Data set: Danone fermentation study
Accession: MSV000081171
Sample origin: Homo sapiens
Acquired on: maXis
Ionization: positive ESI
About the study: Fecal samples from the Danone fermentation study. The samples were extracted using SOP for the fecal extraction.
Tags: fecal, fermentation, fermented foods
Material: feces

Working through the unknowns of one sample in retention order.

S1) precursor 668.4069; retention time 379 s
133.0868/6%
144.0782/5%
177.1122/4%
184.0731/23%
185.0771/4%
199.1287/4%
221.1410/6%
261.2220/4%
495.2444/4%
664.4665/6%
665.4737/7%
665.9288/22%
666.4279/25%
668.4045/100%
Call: Unassigned.

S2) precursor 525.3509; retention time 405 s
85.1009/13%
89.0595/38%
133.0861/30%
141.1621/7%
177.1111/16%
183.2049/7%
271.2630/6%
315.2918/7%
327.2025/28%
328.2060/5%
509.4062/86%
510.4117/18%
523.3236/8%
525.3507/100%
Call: By mass alone: 133.0861 C6H13O3+, 89.0595 C4H9O2+, 85.1009 C6H13+.

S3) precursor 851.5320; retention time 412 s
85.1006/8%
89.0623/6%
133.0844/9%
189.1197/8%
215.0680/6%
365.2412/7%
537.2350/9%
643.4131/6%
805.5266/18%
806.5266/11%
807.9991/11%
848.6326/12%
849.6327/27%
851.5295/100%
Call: Mass differences fit CH2O2 to 805.5266. By mass alone: 85.1006 C6H13+.

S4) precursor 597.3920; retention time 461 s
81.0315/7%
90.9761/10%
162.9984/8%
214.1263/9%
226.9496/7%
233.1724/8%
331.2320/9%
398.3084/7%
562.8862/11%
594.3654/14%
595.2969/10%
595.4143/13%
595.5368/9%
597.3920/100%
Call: Tentative composition C40H53O4+. A better scan would help confirm this.

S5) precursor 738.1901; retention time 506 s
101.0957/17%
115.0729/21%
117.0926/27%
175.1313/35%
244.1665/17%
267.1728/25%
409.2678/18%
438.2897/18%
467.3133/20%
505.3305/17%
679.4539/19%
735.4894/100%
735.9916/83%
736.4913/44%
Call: Not annotated.

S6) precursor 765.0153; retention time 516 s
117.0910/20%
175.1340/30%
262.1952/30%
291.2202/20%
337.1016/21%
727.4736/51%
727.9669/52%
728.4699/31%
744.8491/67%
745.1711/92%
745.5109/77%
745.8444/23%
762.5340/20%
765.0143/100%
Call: By mass alone: 117.0910 C6H13O2+.

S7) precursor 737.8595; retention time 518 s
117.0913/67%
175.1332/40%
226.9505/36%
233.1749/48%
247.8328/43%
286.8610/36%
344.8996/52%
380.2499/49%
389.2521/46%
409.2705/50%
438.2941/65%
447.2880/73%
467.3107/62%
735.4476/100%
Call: By mass alone: 117.0913 C6H13O2+.

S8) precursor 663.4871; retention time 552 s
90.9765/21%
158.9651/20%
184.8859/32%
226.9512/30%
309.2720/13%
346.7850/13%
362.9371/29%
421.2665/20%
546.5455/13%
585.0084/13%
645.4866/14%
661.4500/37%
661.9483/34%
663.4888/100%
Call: Tentative composition C36H68N2NaO7+. A better scan would help confirm this. Some main peaks are unassigned, so the spectrum may be mixed.

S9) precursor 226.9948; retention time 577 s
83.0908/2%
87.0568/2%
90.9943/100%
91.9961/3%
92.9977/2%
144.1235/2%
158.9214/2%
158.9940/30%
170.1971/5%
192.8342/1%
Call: Ranked ion formulas (unconfirmed): C5H8O8P+ 0.49.

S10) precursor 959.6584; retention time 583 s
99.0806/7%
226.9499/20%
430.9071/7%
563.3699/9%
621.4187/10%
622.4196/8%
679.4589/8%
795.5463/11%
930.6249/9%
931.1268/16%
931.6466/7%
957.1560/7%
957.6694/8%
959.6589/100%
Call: By mass alone: 99.0806 C6H11O+.

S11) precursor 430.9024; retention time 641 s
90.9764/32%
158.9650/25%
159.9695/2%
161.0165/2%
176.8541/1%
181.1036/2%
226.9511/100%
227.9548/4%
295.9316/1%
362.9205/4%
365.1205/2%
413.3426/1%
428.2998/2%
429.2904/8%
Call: Likely inorganic or metal-containing ion. Confidence 0.80.

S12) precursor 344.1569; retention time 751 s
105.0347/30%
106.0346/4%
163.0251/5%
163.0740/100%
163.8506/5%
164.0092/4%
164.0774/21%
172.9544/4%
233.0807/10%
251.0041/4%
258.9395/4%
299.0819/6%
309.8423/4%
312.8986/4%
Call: Ion formula C20H23O5+; adduct and structure open. The selected precursor is its M+1 isotope peak.
